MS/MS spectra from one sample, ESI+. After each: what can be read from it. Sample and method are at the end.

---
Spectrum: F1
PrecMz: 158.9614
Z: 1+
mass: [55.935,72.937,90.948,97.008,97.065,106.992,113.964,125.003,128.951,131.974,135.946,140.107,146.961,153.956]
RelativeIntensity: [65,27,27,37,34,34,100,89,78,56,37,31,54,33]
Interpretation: Likely inorganic or metal-containing ion. RT = 60 s

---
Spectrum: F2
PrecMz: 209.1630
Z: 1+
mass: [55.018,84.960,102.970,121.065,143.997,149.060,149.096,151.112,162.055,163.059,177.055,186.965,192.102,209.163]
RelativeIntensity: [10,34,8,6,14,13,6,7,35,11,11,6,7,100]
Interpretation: Ion formula probably C10H22N2NaO+. This ion alone may not settle the call. Some main peaks are unassigned, so the spectrum may be mixed. RT = 61 s

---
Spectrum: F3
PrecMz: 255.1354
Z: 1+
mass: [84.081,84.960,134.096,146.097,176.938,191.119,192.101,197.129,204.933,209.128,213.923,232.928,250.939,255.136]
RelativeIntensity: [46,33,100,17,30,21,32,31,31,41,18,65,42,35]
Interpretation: Ion formula probably C12H19N2O4+. This scan alone may not settle the call. RT = 63 s.
Peak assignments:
255.136 precursor
209.128 C11H17N2O2+
197.129 C10H17N2O2+
192.101 C11H14NO2+
191.119 C11H15N2O+
146.097 C10H12N+
134.096 C9H12N+
84.081 C5H10N+

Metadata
MS platform: Q Exactive
Run type: blank
Method: C18 positive ESI, Q Exactive
Project: Amerindians UrbanizationGradient
Tags: feces, urine, skin, urban
